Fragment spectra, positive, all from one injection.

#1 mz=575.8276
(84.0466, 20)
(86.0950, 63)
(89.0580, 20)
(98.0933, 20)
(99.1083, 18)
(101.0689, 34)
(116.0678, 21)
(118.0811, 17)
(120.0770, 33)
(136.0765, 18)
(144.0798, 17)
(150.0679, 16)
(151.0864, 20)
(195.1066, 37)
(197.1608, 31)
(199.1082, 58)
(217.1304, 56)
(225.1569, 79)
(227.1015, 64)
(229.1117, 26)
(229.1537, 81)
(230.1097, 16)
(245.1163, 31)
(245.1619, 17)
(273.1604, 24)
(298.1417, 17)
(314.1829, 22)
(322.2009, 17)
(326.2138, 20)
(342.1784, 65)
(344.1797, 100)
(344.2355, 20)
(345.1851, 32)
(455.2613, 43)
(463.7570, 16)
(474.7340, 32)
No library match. No confident formula. Fragments with one fitting formula: 144.0798 C10H10N+, 101.0689 C4H9N2O+, 89.0580 C4H9O2+, 86.0950 C5H12N+. RT 3.0 min.

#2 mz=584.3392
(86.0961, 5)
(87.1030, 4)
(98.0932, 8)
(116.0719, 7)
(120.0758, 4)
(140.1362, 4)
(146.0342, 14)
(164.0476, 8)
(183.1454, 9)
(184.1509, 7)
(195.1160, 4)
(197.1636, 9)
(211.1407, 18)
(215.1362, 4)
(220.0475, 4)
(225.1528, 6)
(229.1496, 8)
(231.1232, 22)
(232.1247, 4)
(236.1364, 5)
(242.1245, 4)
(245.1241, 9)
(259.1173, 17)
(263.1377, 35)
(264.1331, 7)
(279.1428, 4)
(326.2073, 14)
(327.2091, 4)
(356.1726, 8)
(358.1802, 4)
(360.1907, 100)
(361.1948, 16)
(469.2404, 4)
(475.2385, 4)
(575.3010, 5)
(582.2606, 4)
Ion C31H46N5O6+, likely [M+H]+ of C31H45N5O6; structure open. Class: Polypeptides. This scan alone may not settle the call. Estimated probability 0.87. RT 3.0 min.

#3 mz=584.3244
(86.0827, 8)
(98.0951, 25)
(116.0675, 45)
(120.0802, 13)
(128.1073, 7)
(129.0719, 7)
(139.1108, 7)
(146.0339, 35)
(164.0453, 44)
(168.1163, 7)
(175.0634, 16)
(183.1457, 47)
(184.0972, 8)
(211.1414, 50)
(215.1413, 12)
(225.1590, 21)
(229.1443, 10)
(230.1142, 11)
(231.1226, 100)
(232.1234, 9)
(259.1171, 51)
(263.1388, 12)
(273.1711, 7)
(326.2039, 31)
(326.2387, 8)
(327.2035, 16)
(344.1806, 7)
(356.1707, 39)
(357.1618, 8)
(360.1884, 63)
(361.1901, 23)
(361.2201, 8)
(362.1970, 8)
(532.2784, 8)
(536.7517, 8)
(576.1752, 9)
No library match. No confident formula. Fragments with one fitting formula: 120.0802 C8H10N+, 98.0951 C6H12N+. RT 3.1 min.

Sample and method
Mass spectrometer: maXis
Method: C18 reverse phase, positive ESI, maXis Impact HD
Run type: blank
Dataset: HMP cultures full set
